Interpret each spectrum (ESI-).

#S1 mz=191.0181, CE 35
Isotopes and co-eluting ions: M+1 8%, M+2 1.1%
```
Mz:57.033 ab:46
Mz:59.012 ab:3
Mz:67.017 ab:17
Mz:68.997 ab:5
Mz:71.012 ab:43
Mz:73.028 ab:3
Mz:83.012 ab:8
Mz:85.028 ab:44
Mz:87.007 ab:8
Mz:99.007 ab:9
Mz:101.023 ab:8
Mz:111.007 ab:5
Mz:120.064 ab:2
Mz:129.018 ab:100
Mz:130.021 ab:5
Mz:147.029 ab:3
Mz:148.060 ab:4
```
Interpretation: Composition C6H7O7-; not identified further. Some main peaks are unassigned, so the spectrum may be mixed. RT = 357 s

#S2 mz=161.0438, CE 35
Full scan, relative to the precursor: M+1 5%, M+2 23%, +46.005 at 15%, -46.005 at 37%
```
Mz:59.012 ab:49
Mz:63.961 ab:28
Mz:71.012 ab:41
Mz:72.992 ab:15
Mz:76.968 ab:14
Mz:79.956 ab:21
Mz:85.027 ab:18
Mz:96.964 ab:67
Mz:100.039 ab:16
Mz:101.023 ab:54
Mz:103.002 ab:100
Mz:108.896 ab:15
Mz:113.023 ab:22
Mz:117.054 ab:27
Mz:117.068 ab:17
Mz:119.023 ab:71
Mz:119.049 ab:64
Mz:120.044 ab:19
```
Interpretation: Precursor loses CO2 to 117.054, C2H4O2 to 101.023. RT = 357 s

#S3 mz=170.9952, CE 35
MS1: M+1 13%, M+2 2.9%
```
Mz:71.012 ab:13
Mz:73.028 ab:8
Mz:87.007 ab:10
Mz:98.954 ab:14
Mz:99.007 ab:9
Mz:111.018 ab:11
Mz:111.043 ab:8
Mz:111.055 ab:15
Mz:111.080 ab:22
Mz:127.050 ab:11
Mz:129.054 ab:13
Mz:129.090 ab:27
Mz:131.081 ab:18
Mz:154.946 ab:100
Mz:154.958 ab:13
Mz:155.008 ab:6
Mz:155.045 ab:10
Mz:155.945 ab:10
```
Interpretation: Reads as inorganic or metal-containing ion. This scan alone may not settle the call. RT = 360 s

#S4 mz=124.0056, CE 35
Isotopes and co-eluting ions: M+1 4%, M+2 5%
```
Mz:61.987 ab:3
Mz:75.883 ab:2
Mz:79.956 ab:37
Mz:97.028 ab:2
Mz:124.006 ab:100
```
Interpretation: Reads as inorganic or metal-containing ion. RT = 363 s

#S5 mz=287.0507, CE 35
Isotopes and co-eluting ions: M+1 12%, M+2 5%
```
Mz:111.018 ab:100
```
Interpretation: Ion formula probably C10H11N2O8-. RT = 363 s.
Ranked candidates for C10H12N2O8 [M-H]-: 42% Orotidine, O=C(O)c1cc(=O)[nH]c(=O)n1C1OC(CO)C(O)C1O; 58% not listed

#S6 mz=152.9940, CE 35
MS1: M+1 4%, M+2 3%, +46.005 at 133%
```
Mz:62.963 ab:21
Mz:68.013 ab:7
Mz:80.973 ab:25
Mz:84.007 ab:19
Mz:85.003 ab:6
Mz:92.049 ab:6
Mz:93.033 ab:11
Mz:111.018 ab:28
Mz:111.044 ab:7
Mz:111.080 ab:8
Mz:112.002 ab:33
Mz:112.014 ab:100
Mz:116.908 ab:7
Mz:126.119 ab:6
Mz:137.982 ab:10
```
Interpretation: Reads as inorganic or metal-containing ion. This scan alone may not settle the call. RT = 366 s

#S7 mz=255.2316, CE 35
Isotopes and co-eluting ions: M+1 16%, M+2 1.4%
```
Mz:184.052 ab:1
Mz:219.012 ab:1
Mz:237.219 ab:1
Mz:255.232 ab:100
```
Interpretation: Ion formula probably C16H31O2-. RT = 373 s

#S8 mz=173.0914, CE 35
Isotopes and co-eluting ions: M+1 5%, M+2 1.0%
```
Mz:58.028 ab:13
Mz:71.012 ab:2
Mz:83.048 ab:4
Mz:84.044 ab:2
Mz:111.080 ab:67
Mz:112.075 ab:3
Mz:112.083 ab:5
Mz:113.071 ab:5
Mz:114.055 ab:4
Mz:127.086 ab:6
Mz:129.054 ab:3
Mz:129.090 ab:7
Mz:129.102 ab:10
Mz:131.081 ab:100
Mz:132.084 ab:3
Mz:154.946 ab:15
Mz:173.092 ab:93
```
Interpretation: Precursor loses C2H2O to 131.081, CO2 to 129.102. RT = 376 s

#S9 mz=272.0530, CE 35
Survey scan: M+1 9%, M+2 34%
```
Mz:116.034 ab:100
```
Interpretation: Ion formula probably C8H15ClNO7-. RT = 380 s

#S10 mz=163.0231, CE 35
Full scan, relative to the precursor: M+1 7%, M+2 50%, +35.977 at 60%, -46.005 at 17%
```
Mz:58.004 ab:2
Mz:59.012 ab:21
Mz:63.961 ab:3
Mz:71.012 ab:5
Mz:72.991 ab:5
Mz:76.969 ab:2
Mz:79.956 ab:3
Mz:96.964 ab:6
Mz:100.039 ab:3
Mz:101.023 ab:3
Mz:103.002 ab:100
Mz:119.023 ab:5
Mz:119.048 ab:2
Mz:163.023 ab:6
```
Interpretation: Composition C5H7O6-; not identified further. Some main peaks are unassigned, so the spectrum may be mixed. RT = 383 s

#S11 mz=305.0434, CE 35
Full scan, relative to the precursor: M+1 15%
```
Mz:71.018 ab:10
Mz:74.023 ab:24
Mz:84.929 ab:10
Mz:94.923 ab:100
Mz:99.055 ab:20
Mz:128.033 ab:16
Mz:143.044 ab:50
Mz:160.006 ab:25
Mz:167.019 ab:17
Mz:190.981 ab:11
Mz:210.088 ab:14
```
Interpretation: Ion formula probably C10H13N2O7S-. This scan alone may not settle the call. Some main peaks are unassigned, so the spectrum may be mixed. RT = 383 s

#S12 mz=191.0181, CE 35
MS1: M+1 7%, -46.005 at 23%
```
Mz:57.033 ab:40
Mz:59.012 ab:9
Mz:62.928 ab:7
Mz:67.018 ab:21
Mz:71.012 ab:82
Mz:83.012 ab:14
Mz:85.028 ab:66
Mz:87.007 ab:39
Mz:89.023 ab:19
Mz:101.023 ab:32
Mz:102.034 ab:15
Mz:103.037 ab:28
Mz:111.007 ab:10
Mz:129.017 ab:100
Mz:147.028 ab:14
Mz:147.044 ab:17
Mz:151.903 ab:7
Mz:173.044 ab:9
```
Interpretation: Composition C6H7O7-; not identified further. Some main peaks are unassigned, so the spectrum may be mixed. RT = 386 s

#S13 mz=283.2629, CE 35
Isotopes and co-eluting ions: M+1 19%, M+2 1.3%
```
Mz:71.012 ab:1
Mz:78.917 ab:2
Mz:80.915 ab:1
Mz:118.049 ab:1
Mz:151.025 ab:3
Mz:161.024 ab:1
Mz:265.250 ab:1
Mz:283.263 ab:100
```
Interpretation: Ion formula probably C18H35O2-. RT = 386 s

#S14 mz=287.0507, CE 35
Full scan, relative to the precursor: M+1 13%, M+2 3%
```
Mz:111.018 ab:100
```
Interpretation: Ion formula probably C10H11N2O8-. RT = 389 s.
Ranked candidates for C10H12N2O8 [M-H]-: 16% Orotidine, O=C(O)c1cc(=O)[nH]c(=O)n1C1OC(CO)C(O)C1O; 84% not listed

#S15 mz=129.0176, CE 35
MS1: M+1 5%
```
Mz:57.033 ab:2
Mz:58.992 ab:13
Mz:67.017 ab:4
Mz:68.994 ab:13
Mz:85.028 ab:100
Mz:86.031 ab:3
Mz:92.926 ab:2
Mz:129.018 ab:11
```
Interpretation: Ion formula probably C5H5O4-. RT = 393 s

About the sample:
Species: Mus musculus
Mass spectrometer: Thermo Q Exactive Orbitrap
This injection: time: embryonic day 10; material: fetal heart; health: diabetic pregnancy (hyperglycemic); genotype: Akita diabetic dam; treatment: 13C-glucose infusion of dam for 3 hours
Data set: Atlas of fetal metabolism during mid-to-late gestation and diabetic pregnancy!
